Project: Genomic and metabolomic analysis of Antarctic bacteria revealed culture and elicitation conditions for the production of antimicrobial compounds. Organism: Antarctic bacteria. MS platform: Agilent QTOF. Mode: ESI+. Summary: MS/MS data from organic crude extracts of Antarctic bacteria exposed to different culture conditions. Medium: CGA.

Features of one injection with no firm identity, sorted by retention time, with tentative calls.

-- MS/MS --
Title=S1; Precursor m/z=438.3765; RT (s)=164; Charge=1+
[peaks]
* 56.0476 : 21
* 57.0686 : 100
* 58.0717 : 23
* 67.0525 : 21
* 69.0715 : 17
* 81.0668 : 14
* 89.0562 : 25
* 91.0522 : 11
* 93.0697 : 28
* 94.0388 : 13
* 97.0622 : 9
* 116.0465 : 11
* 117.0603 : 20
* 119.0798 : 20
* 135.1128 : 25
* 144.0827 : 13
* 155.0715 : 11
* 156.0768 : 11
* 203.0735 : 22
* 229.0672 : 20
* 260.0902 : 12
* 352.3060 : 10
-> Composition C23H52NO6+; not identified further. A better scan would help confirm this.

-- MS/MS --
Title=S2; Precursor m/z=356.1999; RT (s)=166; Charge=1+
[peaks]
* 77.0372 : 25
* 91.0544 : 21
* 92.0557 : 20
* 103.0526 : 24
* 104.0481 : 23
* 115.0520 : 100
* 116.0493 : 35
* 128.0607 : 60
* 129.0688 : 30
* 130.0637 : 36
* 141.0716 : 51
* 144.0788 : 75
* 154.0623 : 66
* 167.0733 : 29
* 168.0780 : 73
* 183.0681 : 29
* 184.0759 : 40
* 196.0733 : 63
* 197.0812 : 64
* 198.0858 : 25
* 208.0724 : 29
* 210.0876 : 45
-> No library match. Formula: undetermined. By mass alone: 116.0493 C8H6N+, 91.0544 C7H7+.

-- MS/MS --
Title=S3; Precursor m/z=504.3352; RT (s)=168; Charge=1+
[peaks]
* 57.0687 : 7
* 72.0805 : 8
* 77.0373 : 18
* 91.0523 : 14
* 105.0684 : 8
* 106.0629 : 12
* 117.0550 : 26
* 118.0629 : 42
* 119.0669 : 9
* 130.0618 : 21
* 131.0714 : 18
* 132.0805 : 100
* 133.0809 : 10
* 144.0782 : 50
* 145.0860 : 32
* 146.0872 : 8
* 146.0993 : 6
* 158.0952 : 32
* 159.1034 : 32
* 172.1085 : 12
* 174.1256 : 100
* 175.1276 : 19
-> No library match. Formula: undetermined. By mass alone: 132.0805 C9H10N+, 72.0805 C4H10N+, 57.0687 C4H9+.

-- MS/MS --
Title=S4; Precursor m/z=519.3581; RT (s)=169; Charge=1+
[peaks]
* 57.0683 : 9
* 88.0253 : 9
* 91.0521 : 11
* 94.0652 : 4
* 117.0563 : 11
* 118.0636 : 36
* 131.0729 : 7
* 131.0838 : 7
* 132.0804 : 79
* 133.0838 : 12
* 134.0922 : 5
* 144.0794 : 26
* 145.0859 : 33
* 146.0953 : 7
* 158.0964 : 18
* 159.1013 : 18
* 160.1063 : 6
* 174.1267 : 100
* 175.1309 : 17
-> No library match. Formula: undetermined. By mass alone: 158.0964 C11H12N+, 57.0683 C4H9+.

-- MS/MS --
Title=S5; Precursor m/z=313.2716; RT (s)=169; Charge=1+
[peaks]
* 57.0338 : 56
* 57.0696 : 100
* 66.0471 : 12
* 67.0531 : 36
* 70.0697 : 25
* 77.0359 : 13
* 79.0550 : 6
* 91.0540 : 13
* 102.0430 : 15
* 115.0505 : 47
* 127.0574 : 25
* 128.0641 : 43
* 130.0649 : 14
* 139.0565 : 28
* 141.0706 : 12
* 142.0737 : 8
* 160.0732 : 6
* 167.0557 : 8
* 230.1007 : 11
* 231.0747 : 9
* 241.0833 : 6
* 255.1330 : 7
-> Best ion formula, uncertain: C19H37O3+.

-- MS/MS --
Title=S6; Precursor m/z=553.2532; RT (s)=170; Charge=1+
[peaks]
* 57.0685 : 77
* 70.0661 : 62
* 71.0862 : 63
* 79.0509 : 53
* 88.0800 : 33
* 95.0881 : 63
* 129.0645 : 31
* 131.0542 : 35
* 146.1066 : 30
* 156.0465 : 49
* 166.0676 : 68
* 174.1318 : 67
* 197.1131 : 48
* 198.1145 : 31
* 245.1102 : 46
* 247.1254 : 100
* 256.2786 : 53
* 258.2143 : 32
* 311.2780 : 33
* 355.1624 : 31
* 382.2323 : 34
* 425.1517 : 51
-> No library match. Formula: undetermined. By mass alone: 71.0862 C5H11+, 70.0661 C4H8N+, 57.0685 C4H9+.

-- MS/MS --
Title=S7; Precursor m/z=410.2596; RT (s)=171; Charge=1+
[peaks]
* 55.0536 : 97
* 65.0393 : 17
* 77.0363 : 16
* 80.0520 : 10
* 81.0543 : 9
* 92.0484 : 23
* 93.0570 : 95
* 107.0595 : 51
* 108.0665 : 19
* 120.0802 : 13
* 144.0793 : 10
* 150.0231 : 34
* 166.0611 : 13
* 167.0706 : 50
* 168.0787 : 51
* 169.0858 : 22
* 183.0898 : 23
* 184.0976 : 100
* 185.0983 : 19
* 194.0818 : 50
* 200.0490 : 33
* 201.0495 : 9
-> Best ion formula, uncertain: C25H36N3S+. Estimated probability 0.78.
Peaks: 55.0536: C4H7+; 65.0393: C5H5+; 92.0484: C6H6N+; 107.0595: C6H7N2+; 120.0802: C8H10N+; 144.0793: C10H10N+; 168.0787: C12H10N+; 183.0898: C12H11N2+

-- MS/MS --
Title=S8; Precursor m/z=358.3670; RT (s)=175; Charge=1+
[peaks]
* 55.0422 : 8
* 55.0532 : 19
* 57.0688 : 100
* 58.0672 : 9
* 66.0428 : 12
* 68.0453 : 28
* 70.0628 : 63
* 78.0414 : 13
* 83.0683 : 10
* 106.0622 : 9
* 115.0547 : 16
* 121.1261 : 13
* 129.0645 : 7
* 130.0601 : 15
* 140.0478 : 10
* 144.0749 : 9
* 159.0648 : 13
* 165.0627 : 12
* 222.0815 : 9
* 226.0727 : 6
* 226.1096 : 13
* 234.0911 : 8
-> [M+NH4]+ of C22H44O2; a weak lead is Butyl stearate, CCCCCCCCCCCCCCCCCC(=O)OCCCC or something close to it. Much of the strong signal is not assigned to this ion.

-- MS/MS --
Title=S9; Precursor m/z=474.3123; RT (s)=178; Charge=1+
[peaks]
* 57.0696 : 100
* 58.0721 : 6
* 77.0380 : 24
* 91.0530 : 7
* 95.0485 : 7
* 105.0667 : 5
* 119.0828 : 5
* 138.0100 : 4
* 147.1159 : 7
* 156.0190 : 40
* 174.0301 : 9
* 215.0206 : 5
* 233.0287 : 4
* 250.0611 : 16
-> Best ion formula, uncertain: C28H45NO3P+. Estimated probability 0.79.
Candidates for C28H44NO3P [M+H]+, with the chance of each: CC(C)(C)c1ccc(OP(N)(=O)Oc2ccc(C(C)(C)C)cc2C(C)(C)C)c(C(C)(C)C)c1 (in silico) (0.15); other (0.85)
Peaks: 57.0696: C4H9+; 77.0380: C6H5+; 91.0530: C7H7+; 147.1159: C11H15+; 174.0301: C6H9NO3P+; 250.0611: C12H13NO3P+

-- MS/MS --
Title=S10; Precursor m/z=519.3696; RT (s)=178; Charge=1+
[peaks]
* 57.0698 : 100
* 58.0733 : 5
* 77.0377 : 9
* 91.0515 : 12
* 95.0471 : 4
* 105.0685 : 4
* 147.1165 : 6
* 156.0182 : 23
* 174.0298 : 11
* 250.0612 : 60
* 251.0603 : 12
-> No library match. Formula: undetermined. By mass alone: 147.1165 C11H15+, 57.0698 C4H9+.

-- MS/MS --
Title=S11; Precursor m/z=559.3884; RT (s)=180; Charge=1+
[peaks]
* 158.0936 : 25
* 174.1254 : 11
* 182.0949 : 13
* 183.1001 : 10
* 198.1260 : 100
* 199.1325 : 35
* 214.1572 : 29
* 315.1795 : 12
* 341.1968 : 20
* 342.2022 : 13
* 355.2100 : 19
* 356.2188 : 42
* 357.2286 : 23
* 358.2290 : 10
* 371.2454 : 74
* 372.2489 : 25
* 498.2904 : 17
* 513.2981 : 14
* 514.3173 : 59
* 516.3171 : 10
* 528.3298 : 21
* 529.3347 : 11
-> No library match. Formula: undetermined.

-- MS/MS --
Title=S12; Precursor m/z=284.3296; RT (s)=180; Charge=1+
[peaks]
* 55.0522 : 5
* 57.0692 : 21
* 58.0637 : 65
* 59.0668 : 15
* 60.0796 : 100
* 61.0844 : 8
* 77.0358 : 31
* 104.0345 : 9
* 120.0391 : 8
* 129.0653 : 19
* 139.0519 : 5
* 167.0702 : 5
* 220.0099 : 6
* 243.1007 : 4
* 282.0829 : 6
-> Composition C19H42N+; not identified further. A better scan would help confirm this. Estimated probability 0.98.
Peaks: 57.0692: C4H9+; 58.0637: C3H8N+; 60.0796: C3H10N+

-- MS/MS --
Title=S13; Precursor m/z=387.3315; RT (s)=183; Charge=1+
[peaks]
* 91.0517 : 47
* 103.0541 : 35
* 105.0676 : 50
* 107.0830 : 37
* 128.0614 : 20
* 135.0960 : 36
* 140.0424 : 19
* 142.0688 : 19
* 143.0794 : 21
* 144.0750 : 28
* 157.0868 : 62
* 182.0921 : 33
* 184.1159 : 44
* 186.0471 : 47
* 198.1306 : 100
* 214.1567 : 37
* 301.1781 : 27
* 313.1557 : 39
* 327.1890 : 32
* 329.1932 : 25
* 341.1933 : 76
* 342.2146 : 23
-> Composition C23H44N2NaO+; not identified further. This ion alone may not settle the call. Much of the strong signal is not assigned to this ion.

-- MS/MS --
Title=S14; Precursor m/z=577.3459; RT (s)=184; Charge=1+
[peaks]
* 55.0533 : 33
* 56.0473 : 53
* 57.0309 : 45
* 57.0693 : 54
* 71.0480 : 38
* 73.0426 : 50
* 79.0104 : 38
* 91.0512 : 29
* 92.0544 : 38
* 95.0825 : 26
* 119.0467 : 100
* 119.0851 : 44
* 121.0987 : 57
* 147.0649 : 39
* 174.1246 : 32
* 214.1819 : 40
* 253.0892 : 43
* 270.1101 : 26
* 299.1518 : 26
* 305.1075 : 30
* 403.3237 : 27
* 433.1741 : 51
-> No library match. Formula: undetermined. By mass alone: 57.0693 C4H9+, 55.0533 C4H7+.

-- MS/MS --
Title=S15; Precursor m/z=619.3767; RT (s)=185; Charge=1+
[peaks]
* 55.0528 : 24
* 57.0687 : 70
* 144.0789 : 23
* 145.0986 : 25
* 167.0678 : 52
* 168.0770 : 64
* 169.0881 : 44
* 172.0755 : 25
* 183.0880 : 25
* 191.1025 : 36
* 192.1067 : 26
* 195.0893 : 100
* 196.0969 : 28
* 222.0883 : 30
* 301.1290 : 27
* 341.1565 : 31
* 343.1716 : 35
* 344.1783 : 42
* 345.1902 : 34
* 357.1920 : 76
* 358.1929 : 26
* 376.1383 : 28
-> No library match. Formula: undetermined. By mass alone: 57.0687 C4H9+, 55.0528 C4H7+.

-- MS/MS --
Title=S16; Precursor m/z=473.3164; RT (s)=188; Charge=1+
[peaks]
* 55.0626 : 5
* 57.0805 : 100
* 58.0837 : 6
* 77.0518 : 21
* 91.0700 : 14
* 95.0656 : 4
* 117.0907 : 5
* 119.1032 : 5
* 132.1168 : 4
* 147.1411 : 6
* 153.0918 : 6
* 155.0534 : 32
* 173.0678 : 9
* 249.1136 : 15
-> Composition C29H46O3P+; not identified further. A better scan would help confirm this. Much of the strong signal is not assigned to this ion.

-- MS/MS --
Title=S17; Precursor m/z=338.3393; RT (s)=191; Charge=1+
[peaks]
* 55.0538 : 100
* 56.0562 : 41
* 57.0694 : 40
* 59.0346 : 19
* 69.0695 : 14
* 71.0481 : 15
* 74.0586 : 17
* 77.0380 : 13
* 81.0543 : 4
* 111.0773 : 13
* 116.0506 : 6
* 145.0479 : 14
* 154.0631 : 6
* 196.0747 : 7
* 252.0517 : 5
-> Tentatively the lipid FA 22:1 amide (C22H43NO, [M+H]+). Estimated probability 0.54.
Peaks: 55.0538: C4H7+; 57.0694: C4H9+; 69.0695: C5H9+; 71.0481: C4H7O+; 74.0586: C3H8NO+; 77.0380: C6H5+

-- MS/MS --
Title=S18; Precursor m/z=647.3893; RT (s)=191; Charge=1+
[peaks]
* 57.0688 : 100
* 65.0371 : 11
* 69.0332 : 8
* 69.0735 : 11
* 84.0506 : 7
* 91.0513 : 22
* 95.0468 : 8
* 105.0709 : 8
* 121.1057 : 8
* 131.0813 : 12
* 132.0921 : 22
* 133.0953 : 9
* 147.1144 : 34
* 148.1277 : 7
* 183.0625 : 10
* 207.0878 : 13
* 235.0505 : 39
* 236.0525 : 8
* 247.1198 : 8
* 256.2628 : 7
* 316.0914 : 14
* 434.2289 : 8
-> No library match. Formula: undetermined. By mass alone: 57.0688 C4H9+.

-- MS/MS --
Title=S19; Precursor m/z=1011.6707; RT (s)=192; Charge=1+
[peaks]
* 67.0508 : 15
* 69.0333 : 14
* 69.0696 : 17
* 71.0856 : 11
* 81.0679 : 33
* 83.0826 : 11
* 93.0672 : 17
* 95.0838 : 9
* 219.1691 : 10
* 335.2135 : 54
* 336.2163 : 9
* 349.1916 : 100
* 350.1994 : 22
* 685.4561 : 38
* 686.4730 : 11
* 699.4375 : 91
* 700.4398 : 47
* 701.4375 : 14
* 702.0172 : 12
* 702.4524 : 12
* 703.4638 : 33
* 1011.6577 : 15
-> Best ion formula, uncertain: C57H96NaO13+.
Peaks: 69.0333: C4H5O+; 69.0696: C5H9+; 71.0856: C5H11+; 219.1691: C13H24NaO+

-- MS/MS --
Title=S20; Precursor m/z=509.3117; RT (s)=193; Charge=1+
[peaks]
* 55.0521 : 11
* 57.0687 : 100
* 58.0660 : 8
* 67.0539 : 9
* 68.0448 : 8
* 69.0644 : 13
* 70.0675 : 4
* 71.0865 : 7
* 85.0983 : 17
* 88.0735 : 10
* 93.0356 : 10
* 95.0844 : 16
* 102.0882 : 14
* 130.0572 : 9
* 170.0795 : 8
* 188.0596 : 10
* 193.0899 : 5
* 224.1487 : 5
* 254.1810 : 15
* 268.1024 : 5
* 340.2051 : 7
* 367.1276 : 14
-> Ion C30H47NaO3P+, likely [M+Na]+ of C30H47O3P; structure open. This ion alone may not settle the call. Estimated probability 0.88.
Peaks: 57.0687: C4H9+; 67.0539: C5H7+; 71.0865: C5H11+

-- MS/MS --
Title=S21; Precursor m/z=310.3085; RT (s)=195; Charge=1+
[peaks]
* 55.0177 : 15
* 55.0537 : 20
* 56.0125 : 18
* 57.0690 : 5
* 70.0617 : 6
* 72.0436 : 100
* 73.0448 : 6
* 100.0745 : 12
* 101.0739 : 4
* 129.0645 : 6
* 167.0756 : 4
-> Tentatively the lipid FA 18:1 amide of dimethylamine (C20H39NO, [M+H]+). Estimated probability 0.65.
Peaks: 55.0177: C3H3O+; 55.0537: C4H7+; 56.0125: C2H2NO+; 57.0690: C4H9+; 72.0436: C3H6NO+; 100.0745: C5H10NO+

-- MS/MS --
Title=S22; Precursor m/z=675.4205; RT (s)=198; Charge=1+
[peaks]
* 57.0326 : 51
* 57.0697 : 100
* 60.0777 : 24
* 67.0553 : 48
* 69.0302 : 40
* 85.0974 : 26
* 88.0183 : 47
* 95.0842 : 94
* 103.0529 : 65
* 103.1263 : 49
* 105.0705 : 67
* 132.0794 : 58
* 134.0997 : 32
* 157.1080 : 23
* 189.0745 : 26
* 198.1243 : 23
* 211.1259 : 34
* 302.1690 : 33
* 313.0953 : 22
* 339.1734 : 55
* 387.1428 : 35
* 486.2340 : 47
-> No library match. Formula: undetermined. By mass alone: 67.0553 C5H7+, 57.0697 C4H9+, 57.0326 C3H5O+.
